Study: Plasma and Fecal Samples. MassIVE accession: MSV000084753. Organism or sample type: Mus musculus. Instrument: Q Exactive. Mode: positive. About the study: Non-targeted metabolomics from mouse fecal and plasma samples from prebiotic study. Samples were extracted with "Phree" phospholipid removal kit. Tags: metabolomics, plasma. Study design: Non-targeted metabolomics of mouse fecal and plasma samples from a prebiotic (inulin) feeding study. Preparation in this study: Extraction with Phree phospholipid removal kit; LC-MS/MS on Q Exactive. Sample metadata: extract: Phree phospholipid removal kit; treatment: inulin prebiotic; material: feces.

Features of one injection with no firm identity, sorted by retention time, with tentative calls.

{"id": "S1", "precursor_mz": 378.3000, "z": "1+", "rt_s": 429, "peakList": [[81.0706, 22, "C6H9+"], [95.0861, 23, "C7H11+"], [107.0861, 7, "C8H11+"], [109.1016, 13, "C8H13+"], [121.1017, 10, "C9H13+"], [123.1172, 6, "C9H15+"], [133.1015, 9, "C10H13+"], [145.1014, 6, "C11H13+"], [147.1169, 7, "C11H15+"], [149.0964, 8, "C10H13O+"], [159.1168, 7, "C12H15+"], [173.1178, 6, "C9H17O3+"], [173.1333, 7, "C13H17+"], [239.1796, 7], [257.1904, 13], [275.2008, 54, "C18H27O2+ (C5H13NO lost)"], [279.2325, 14, "C18H31O2+ (C5H9NO lost)"], [289.2163, 13, "C19H29O2+ (C4H11NO lost)"], [293.2113, 28, "C18H29O3+ (C5H11N lost)"], [307.2269, 30, "C19H31O3+ (C4H9N lost)"], [325.2374, 15], [378.3025, 100, "precursor"]]}
Call: Best ion formula, uncertain: C23H40NO3+. Confidence 0.72.

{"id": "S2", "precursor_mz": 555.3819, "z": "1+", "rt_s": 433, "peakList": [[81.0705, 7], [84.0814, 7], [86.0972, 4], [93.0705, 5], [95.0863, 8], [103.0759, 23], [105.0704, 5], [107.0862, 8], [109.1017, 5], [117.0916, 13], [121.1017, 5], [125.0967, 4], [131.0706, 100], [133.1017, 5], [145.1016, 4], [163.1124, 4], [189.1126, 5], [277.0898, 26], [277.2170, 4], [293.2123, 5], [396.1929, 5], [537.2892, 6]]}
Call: By mass alone: 131.0706 C6H11O3+, 121.1017 C9H13+, 117.0916 C6H13O2+, 107.0862 C8H11+, 103.0759 C5H11O2+, 95.0863 C7H11+, 93.0705 C7H9+, 84.0814 C5H10N+, 81.0705 C6H9+. Tentative formulas, best first: C30H55N2O5S+ (score 0.10, explains 92%). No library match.

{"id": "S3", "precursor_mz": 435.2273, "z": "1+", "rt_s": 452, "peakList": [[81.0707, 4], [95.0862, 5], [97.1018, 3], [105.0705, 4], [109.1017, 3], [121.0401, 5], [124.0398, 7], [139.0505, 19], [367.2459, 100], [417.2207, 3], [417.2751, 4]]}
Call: By mass alone: 139.0505 C6H7N2O2+, 124.0398 C6H6NO2+. No confident formula. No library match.

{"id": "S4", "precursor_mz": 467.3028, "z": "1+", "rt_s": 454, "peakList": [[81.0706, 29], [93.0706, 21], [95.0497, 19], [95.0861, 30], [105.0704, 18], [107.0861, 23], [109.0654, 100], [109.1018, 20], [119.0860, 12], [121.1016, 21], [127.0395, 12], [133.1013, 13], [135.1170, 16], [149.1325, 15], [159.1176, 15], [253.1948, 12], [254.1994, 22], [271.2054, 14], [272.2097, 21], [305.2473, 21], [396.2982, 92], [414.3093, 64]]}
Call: By mass alone: 159.1176 C12H15+, 149.1325 C11H17+, 135.1170 C10H15+, 133.1013 C10H13+, 127.0395 C6H7O3+, 121.1016 C9H13+, 119.0860 C9H11+, 109.1018 C8H13+, 109.0654 C7H9O+, 107.0861 C8H11+, 105.0704 C8H9+, 95.0861 C7H11+, 95.0497 C6H7O+, 93.0706 C7H9+, 81.0706 C6H9+. No confident formula. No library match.

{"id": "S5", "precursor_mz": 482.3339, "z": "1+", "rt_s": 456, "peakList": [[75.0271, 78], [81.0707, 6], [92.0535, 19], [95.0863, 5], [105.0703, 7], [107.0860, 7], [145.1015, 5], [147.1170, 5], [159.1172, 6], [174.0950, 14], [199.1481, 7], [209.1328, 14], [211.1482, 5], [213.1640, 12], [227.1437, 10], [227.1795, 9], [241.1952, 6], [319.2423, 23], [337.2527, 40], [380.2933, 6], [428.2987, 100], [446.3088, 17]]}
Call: By mass alone: 159.1172 C12H15+, 147.1170 C11H15+, 145.1015 C11H13+, 107.0860 C8H11+, 105.0703 C8H9+, 95.0863 C7H11+, 81.0707 C6H9+. No confident formula. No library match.

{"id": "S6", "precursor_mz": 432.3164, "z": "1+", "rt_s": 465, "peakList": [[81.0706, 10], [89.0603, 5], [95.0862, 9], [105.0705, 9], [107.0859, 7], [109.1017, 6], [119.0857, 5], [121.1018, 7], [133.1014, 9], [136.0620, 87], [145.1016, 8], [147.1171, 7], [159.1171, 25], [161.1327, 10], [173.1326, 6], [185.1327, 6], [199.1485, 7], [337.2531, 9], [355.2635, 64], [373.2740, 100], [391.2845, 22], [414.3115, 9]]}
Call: By mass alone: 173.1326 C13H17+, 161.1327 C12H17+, 159.1171 C12H15+, 147.1171 C11H15+, 145.1016 C11H13+, 136.0620 C5H6N5+, 133.1014 C10H13+, 121.1018 C9H13+, 119.0857 C9H11+, 109.1017 C8H13+, 107.0859 C8H11+, 105.0705 C8H9+, 95.0862 C7H11+, 89.0603 C4H9O2+, 81.0706 C6H9+. No confident formula. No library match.

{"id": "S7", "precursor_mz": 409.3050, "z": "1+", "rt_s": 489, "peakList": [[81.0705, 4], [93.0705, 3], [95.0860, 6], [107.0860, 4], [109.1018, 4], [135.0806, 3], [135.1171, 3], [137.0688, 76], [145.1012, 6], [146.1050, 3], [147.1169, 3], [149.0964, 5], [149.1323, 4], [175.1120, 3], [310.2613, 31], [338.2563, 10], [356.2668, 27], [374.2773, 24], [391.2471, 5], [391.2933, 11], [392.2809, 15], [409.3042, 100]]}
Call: Tentative formulas, best first: C23H41N2O4+ (score 0.88, explains 83%). If right, neutral C23H40N2O4, [M+H]+. Assuming C23H41N2O4+: main product ions: 392.2809 C23H38NO4+, 175.1120 C12H15O+, 149.1323 C11H17+, 149.0964 C10H13O+, 145.1012 C11H13+, 135.0806 C9H11O+, 109.1018 C8H13+, 107.0860 C8H11+, 95.0860 C7H11+, 81.0705 C6H9+. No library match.

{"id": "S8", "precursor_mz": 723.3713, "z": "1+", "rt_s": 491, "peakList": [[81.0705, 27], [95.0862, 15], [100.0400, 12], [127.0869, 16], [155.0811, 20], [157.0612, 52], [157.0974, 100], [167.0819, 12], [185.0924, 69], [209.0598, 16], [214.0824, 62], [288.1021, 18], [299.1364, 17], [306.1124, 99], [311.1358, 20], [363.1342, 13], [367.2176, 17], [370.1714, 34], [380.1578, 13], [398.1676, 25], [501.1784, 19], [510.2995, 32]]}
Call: By mass alone: 167.0819 C8H11N2O2+, 157.0612 C6H9N2O3+, 127.0869 C6H11N2O+, 100.0400 C4H6NO2+, 95.0862 C7H11+, 81.0705 C6H9+. Tentative formulas, best first: C37H51N6O9+ (score 0.13, explains 100%). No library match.
